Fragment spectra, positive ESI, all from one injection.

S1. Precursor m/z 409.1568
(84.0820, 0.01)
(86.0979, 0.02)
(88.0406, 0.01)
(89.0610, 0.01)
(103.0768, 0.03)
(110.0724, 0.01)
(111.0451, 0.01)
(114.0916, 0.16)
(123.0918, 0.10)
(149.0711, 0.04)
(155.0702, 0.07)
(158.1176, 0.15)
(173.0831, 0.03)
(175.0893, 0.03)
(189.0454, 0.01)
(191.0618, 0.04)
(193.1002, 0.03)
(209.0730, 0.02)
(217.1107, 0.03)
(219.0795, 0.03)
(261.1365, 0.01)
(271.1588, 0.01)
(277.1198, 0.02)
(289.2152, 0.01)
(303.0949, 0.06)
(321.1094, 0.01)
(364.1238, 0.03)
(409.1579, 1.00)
[M+Na]+ of C17H26N2O8; a weak lead is Cc1ccc(NC(=O)OCCOCCO)cc1NC(=O)OCCOCCO or something close to it. This ion alone may not settle the call. Retention time: 164 s.

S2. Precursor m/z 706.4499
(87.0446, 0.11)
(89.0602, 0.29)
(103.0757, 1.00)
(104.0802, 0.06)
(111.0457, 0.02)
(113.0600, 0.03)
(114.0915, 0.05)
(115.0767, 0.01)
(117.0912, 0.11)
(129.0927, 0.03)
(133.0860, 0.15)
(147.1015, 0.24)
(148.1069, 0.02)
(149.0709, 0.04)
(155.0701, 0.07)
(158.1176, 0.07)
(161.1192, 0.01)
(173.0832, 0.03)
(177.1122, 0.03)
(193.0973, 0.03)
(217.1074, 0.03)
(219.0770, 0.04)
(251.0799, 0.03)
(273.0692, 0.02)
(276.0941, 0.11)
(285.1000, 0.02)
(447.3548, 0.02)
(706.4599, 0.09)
Fragments with one fitting formula: 89.0602 C4H9O2+, 87.0446 C4H7O2+. No confident formula. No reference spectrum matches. Retention time: 246 s.

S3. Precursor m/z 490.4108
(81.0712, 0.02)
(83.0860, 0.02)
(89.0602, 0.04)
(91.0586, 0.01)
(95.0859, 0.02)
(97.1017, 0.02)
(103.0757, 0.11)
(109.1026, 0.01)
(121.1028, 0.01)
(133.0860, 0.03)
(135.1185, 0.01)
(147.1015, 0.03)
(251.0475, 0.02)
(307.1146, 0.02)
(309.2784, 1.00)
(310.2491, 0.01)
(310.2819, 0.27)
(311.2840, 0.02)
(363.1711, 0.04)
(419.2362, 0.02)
Ion formula probably C27H56NO6+. Some main peaks are unassigned, so the spectrum may be mixed. Retention time: 538 s.

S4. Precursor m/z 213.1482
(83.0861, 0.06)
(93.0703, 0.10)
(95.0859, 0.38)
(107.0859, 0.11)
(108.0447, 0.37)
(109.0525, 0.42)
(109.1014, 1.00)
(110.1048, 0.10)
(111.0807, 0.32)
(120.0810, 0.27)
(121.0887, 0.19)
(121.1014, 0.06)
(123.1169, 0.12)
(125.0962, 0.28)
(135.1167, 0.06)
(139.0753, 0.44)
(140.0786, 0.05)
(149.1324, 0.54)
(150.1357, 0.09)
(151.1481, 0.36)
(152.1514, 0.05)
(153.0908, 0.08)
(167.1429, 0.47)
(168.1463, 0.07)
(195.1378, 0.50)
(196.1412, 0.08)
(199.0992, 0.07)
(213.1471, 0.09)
Losses from the precursor: H2O to 195.1378, CH2O2 to 167.1429, CH2O2 + H2O to 149.1324. Fragments with one fitting formula: 83.0861 C6H11+. Formula candidates: C12H21O3+, score 0.87. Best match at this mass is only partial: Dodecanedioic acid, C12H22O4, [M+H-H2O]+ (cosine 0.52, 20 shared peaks). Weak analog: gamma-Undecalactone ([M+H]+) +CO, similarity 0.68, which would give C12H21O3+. Retention time: 301 s.

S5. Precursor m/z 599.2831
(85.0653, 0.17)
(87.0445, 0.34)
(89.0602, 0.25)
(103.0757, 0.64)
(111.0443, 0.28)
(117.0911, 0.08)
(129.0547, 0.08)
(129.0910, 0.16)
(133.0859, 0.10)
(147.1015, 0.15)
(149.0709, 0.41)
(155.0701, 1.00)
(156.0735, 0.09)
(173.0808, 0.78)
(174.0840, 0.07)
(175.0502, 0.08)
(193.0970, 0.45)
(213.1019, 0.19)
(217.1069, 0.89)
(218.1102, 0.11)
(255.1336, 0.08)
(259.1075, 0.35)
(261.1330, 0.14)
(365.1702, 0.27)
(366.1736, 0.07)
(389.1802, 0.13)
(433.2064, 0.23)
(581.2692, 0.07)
Fragments with one fitting formula: 89.0602 C4H9O2+, 87.0445 C4H7O2+. Formula candidates: C28H43N2O12+, score 0.31. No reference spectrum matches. Retention time: 215 s.

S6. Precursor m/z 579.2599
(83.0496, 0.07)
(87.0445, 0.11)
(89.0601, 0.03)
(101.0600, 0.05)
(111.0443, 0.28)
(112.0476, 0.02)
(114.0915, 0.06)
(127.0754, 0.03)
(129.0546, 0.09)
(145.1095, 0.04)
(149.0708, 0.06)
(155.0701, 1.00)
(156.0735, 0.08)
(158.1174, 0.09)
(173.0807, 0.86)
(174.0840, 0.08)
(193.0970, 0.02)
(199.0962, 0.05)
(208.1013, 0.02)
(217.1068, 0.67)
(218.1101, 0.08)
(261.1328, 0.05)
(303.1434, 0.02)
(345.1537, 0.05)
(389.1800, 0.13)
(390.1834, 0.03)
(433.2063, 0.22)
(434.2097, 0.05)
Losses from the precursor: C6H10O4 to 433.2063. C26H43O14+; most likely C26H42O14 as [M+H]+. No structure assigned. Retention time: 245 s.
Possible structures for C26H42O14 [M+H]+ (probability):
  O=C(O)CCCCC(=O)OCCOCCOC(=O)CCCCC(=O)OCCOCCOC(=O)CCCCC(=O)O (in silico), p=18%
  not listed, p=82%

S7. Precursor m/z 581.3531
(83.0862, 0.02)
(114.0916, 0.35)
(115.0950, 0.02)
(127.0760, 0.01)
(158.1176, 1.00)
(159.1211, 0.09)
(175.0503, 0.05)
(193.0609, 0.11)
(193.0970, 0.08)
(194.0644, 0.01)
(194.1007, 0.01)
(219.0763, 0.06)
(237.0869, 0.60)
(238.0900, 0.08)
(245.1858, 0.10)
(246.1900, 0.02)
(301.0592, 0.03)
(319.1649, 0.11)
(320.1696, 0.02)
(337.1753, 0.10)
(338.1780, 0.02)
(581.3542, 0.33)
Formula candidates: C27H53N2O9S+, score 0.10. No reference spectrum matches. Retention time: 148 s.

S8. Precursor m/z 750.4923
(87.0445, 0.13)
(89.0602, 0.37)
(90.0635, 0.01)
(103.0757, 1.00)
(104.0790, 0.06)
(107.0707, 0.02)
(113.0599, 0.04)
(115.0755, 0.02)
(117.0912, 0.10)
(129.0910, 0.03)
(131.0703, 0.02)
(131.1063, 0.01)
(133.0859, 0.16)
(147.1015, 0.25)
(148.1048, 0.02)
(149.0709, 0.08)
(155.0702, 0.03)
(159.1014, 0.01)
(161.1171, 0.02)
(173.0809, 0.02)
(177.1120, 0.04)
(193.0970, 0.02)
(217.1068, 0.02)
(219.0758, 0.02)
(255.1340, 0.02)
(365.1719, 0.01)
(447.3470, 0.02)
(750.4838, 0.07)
C34H72NO16+; most likely C34H68O16 as [M+NH4]+. No structure assigned. A better scan would help confirm this. Retention time: 244 s.
Possible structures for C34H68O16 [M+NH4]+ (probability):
  C=CCOCCOCCOCCOCCOCCOCCOCCOCCOCCOCCOCCOCCOCCOCCOCCOC, p=35%
  C=C(C)OCCOCCOCCOCCOCCOCCOCCOCCOCCOCCOCCOCCOCCOCCOCCOC (in silico), p=3%
  C=COCCCOCCOCCOCCOCCOCCOCCOCCOCCOCCOCCOCCOCCOCCOCCOC, p=3%
  not listed, p=59%

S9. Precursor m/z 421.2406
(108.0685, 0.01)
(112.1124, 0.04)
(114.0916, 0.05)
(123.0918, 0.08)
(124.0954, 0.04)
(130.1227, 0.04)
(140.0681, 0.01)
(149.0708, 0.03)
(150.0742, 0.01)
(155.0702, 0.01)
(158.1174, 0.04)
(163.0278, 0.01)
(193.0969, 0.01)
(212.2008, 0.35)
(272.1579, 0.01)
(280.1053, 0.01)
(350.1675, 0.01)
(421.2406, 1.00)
Ion formula probably C18H38NaO9+. This ion alone may not settle the call. Retention time: 168 s.

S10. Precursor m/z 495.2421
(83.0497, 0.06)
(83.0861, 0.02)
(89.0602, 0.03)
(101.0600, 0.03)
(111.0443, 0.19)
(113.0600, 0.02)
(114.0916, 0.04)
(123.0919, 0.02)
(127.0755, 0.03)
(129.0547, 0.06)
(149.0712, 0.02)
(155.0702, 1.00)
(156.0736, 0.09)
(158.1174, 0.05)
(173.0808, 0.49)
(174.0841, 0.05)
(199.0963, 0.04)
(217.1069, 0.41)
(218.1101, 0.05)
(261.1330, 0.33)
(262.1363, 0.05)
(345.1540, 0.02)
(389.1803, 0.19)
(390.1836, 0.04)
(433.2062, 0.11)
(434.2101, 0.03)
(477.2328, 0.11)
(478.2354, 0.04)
Losses from the precursor: H2O to 477.2328. Ion formula probably C22H39O12+. This ion alone may not settle the call. Retention time: 205 s.

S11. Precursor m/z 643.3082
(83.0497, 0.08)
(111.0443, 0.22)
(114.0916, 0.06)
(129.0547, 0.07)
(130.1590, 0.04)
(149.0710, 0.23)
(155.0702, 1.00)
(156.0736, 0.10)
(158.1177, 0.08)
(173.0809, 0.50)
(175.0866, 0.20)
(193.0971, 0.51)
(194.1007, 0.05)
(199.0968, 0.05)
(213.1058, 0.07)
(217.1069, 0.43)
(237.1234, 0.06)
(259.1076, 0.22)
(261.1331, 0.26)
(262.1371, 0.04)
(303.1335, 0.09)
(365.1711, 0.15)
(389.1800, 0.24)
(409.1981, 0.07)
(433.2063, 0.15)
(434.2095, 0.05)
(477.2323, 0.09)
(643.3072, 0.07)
No confident formula. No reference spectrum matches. Retention time: 231 s.

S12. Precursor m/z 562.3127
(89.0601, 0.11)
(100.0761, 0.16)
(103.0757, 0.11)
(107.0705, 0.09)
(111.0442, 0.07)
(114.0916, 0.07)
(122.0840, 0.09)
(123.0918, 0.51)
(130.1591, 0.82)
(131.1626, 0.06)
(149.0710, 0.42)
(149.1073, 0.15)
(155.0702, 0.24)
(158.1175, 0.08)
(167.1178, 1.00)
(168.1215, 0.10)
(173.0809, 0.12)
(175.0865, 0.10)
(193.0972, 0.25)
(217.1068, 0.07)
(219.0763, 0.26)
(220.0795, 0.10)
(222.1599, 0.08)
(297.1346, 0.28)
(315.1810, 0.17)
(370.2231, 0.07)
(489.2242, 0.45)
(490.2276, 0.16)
Fragments with one fitting formula: 130.1591 C8H20N+, 107.0705 C4H11O3+, 89.0601 C4H9O2+. No confident formula. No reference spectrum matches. Retention time: 248 s.

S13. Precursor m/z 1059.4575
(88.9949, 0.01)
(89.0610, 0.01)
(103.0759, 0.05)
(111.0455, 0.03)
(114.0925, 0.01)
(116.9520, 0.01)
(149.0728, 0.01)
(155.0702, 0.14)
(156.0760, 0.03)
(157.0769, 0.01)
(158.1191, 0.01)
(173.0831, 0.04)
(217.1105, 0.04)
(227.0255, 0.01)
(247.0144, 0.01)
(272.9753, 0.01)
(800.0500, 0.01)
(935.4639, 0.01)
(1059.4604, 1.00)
C48H76NaO24+; most likely C48H76O24 as [M+Na]+. No structure assigned. This ion alone may not settle the call. Retention time: 355 s.

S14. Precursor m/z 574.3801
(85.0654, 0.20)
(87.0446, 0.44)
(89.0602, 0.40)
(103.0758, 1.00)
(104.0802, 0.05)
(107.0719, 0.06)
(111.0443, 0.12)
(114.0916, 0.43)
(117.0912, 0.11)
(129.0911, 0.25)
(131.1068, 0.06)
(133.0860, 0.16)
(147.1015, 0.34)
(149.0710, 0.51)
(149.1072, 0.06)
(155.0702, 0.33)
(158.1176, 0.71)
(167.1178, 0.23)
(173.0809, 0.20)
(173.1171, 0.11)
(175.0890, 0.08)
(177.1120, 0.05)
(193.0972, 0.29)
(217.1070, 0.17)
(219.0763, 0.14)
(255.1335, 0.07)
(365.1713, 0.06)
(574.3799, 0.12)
Ion formula probably C26H56NO12+. Retention time: 219 s.

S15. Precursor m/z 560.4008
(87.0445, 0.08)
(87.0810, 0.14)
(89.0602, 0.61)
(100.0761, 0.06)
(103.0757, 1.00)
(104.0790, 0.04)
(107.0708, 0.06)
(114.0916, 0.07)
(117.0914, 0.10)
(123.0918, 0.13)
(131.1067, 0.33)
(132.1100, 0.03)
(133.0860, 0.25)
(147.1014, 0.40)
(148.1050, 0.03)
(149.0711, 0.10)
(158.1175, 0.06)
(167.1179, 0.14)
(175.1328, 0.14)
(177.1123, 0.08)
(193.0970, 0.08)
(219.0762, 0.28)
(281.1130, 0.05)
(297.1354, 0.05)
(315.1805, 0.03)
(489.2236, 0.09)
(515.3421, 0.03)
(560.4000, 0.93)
Ion formula probably C26H58NO11+. Retention time: 218 s.

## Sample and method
Sample origin: Homo sapiens
Acquired on: Q Exactive
Study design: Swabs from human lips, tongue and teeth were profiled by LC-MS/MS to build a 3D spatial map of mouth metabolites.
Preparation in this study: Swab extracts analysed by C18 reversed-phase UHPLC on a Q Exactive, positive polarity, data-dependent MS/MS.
Material: mouth swab
Method: C18 RP-UHPLC, Q Exactive, positive mode
Title: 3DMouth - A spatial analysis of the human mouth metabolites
Tags: Human, Swab, Mouth, Teeth
